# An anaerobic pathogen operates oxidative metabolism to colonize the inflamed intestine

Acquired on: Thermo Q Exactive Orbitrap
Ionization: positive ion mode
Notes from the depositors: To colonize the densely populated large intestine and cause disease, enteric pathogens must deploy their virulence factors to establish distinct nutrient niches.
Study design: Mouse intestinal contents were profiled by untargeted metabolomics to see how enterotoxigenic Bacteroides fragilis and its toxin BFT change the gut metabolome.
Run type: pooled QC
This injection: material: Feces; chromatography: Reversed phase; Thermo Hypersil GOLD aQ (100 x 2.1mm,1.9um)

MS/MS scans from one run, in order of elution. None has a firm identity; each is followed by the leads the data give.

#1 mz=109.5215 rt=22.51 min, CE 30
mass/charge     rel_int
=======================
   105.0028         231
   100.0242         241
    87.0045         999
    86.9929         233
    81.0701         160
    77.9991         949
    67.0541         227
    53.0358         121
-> Unknown. The spectrum may be mixed.

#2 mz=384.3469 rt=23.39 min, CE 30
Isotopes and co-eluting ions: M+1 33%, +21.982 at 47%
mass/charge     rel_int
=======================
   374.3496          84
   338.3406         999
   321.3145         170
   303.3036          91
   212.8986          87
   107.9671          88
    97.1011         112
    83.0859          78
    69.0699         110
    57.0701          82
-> Composition C23H46NO3+; not identified further.

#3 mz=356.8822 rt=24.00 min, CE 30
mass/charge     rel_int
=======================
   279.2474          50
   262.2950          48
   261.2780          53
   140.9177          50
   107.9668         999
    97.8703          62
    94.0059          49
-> Reads as inorganic or metal-containing ion. Confidence 0.65.

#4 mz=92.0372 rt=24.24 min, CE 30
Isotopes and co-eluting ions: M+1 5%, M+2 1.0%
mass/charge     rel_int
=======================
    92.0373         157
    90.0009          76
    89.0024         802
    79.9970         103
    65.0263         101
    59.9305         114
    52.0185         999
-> Precursor loses HCN to 65.0263. By mass alone: 52.0185 C3H2N+.

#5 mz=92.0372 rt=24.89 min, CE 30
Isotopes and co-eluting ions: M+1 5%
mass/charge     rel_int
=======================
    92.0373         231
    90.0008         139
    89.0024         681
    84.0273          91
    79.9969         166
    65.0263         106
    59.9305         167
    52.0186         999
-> Precursor loses HCN to 65.0263. By mass alone: 52.0186 C3H2N+.
